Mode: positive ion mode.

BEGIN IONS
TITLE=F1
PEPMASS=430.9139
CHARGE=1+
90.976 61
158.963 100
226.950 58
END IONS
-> Reads as inorganic or metal-containing ion. Estimated probability 0.80. Observed at 1071 s. CE 27.

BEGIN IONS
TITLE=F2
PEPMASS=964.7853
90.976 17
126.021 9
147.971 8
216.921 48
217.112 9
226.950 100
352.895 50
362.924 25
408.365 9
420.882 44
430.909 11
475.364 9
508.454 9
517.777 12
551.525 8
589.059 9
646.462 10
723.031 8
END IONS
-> Reads as salt cluster ion (C13H13O26ClNa15+). A better scan would help confirm this. Estimated probability 0.93. Observed at 1072 s. CE 27.

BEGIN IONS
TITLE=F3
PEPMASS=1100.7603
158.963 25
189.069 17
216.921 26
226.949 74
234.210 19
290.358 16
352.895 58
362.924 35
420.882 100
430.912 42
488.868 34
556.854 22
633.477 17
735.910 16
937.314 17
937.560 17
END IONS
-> Reads as salt cluster ion (C14H16N2O32Na13K2+). Estimated probability 0.79. Observed at 1073 s. CE 27.

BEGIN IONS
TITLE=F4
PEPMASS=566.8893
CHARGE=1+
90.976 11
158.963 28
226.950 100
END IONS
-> Reads as inorganic or metal-containing ion. Estimated probability 0.80. Observed at 1073 s. CE 27.

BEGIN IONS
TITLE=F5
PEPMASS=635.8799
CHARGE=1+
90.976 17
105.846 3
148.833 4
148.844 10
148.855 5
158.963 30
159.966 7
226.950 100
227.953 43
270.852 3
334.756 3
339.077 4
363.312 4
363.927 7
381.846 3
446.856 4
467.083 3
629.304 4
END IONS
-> Reads as inorganic or metal-containing ion. Estimated probability 0.80. Observed at 1076 s. CE 27.

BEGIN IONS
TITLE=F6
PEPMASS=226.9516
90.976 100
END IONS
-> Reads as salt cluster ion (C3HO4F3Na3+). A better scan would help confirm this. Estimated probability 0.95. Observed at 1077 s. CE 27.

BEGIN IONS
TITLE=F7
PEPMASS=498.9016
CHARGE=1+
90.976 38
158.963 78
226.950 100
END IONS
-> Reads as salt cluster ion (C7H3O10F6Na6+). Estimated probability 0.96. Observed at 1077 s. CE 27.

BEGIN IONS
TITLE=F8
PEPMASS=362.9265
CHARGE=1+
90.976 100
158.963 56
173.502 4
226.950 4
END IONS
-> Reads as salt cluster ion (C5H5O10Na6+). Estimated probability 0.94. Observed at 1077 s. CE 27.

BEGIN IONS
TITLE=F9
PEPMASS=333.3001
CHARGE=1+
85.101 100 C6H13+
109.022 10
117.090 15 C6H13O2+
125.054 9
142.037 12
171.853 9
END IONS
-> Best ion formula, uncertain: C19H41O4+. A better scan would help confirm this. Estimated probability 0.76. Observed at 1078 s. CE 27.
Possible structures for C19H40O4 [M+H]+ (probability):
2-[2-(2-decoxypropoxy)propoxy]propan-1-ol, CCCCCCCCCCOC(C)COC(C)COC(C)CO: 7%
2-[2-[2-(2-propylheptoxy)propoxy]propoxy]propan-1-ol, CCCCCC(CCC)COC(C)COC(C)COC(C)CO: 3%
1-[2-[2-(2-butoxypropoxy)propoxy]propoxy]hexane, CCCCCCOCC(C)OCC(C)OCC(C)OCCCC: 3%
not listed: 87%

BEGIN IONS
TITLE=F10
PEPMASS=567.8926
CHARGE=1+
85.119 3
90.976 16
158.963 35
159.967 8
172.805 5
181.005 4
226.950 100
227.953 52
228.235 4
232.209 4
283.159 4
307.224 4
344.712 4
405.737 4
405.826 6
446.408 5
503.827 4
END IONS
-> Reads as inorganic or metal-containing ion. Estimated probability 0.80. Observed at 1080 s. CE 27.

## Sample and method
Organism: Helicoverpa armigera
Mass spectrometer: Thermo Fusion Tribrid Orbitrap
Study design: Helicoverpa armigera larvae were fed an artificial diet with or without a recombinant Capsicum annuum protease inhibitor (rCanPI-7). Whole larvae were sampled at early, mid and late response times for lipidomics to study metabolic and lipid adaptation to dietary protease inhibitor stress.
Method: positive mode
Medium: artificial diet
Time: late response (48 h)
Treatment: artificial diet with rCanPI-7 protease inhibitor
Material: whole larvae
Project: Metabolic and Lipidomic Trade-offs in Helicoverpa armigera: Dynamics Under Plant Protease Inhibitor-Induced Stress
